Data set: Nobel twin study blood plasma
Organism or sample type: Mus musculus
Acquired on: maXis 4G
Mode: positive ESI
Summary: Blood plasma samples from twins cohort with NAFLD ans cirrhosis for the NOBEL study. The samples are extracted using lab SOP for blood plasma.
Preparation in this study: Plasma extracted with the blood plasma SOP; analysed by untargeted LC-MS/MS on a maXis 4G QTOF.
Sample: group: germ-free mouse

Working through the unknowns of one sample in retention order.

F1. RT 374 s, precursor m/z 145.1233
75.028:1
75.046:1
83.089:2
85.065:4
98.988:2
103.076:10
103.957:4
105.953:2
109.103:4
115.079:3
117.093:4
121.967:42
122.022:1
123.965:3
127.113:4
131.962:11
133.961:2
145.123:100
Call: C8H17O2+; most likely C8H16O2 as [M+H]+. No structure assigned.

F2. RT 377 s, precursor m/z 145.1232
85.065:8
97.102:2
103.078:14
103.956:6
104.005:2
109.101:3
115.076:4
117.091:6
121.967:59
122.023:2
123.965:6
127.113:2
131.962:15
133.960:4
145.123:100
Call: C8H17O2+; most likely C8H16O2 as [M+H]+. No structure assigned.

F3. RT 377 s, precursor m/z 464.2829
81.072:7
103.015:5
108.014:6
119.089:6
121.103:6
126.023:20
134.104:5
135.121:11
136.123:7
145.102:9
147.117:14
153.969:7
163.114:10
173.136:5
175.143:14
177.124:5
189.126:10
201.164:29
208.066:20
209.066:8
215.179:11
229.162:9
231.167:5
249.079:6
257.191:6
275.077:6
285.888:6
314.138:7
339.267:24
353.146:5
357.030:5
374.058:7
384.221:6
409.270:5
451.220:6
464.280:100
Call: Small ions: 147.117 C11H15+, 145.102 C11H13+.

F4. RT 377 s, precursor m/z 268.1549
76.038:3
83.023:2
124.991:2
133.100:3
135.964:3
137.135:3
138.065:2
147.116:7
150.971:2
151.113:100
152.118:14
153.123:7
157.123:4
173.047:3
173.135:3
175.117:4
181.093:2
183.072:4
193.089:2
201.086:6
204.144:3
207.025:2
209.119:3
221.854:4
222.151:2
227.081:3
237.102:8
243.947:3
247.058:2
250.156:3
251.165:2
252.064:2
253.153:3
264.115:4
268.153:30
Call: Best ion formula, uncertain: C14H22NO4+.
Annotated peaks: 268.153 precursor; 157.123 C9H17O2+; 151.113 C10H15O+

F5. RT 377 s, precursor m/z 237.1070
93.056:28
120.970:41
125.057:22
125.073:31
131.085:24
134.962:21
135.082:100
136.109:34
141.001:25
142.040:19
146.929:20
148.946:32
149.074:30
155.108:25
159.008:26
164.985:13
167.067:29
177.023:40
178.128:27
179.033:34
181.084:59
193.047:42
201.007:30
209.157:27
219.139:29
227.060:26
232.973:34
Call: Small ions: 93.056 C3H9O3+.

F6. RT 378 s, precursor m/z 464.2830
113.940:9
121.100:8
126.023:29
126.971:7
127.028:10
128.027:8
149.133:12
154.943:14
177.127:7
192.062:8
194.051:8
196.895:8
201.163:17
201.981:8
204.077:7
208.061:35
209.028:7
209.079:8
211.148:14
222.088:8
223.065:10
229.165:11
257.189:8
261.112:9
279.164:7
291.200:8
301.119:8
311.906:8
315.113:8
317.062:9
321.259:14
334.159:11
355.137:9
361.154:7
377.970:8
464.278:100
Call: Small ions: 149.133 C11H17+.

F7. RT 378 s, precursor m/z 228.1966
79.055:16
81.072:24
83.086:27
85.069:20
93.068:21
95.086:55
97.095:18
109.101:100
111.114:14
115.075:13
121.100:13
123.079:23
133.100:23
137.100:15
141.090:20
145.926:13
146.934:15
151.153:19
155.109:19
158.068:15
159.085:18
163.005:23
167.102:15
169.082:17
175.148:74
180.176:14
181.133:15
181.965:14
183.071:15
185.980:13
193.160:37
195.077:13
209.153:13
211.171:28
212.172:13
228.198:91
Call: [M+H]+ of C13H25NO2; a weak lead is 1-(heptan-2-ylamino)cyclopentane-1-carboxylic acid, CCCCCC(C)NC1(C(=O)O)CCCC1 or something close to it.

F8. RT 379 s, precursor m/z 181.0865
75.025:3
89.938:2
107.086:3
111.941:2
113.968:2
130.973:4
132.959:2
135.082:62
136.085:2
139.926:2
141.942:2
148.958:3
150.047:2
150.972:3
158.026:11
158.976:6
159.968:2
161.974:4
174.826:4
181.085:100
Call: Losses from the precursor: CH2O2 to 135.082. Small ions: 107.086 C8H11+.

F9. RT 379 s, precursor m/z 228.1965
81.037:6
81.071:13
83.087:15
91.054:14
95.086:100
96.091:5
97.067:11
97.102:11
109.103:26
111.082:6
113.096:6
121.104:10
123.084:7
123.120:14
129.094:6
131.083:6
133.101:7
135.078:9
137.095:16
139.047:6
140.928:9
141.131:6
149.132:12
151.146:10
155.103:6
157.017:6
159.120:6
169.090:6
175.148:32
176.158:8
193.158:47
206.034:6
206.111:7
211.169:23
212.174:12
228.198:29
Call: Small ions: 97.102 C7H13+, 95.086 C7H11+, 81.071 C6H9+.

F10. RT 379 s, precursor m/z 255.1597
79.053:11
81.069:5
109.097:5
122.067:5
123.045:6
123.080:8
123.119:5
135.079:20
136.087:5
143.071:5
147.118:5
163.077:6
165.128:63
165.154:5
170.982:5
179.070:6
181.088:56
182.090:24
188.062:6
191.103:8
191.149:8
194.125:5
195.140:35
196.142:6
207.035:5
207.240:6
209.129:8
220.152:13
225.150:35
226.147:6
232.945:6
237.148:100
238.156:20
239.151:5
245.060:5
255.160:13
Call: Best ion formula, uncertain: C14H23O4+.
Annotated peaks: 255.160 precursor; 225.150 C13H21O3+ (loss of CH2O); 195.140 C12H19O2+ (loss of C2H4O2); 181.088 C10H13O3+ (loss of C4H10O); 165.128 C11H17O+ (loss of C3H6O3); 147.118 C11H15+; 143.071 C7H11O3+; 123.080 C8H11O+; 123.045 C7H7O2+; 81.069 C6H9+
Candidates for C14H22O4 [M+H]+, with the chance of each: 14% Spiciferone D, CCC(C)(C(=O)CCO)C1=CC(=O)C(C)C(C)O1; 4% CC1(O)CCC2(C)C(=O)C1(C)CCC21OCCO1; 82% none of these

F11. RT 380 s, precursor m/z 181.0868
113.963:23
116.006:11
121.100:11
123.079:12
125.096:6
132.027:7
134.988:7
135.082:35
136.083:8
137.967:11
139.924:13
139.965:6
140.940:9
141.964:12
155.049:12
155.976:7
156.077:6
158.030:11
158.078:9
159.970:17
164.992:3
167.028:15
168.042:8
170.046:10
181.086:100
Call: Best ion formula, uncertain: C10H13O3+. A better scan would help confirm this.

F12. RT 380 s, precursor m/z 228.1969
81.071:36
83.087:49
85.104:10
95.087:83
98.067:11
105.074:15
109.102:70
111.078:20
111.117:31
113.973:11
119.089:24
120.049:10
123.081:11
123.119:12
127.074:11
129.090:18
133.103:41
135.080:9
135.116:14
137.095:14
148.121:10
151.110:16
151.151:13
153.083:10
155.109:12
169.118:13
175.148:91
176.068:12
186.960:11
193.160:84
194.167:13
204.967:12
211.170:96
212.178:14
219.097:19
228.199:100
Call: Losses from the precursor: H2O + NH3 to 193.160. Small ions: 111.117 C8H15+, 109.102 C8H13+, 95.087 C7H11+, 83.087 C6H11+, 81.071 C6H9+.

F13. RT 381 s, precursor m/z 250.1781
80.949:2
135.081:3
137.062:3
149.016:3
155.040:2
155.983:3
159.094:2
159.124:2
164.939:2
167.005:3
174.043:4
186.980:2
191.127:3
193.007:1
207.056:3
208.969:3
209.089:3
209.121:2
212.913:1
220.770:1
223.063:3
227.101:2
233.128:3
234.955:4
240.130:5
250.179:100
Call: Ion formula C13H25NNaO2+; adduct and structure open. This ion alone may not settle the call.

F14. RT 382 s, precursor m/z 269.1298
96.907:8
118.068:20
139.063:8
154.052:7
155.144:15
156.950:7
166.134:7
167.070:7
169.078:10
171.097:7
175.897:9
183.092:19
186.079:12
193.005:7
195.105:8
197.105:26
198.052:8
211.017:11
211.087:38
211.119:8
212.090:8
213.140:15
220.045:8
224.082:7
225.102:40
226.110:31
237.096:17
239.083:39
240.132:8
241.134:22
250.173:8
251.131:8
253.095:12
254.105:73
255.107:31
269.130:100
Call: Best ion formula, uncertain: C16H17N2O2+. A better scan would help confirm this.

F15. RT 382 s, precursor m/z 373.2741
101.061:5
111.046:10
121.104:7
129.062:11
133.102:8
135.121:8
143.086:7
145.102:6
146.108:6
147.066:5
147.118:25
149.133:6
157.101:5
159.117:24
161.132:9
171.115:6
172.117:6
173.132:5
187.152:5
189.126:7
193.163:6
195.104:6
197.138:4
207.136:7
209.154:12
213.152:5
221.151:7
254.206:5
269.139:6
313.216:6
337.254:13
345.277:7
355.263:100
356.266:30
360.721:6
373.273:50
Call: Ion formula C24H37O3+; adduct and structure open.

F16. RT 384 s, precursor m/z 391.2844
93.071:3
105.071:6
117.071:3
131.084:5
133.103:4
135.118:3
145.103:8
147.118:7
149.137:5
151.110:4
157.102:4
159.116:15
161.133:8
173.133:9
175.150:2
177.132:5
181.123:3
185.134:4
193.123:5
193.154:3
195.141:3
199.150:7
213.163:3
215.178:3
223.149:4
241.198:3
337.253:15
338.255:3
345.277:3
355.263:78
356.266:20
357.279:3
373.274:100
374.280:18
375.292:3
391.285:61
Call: [M+H-H2O]+ of C24H40O5; a weak lead is cholic acid, CC(CCC(=O)O)C1CCC2C3C(O)CC4CC(O)CCC4(C)C3CC(O)C12C or something close to it.
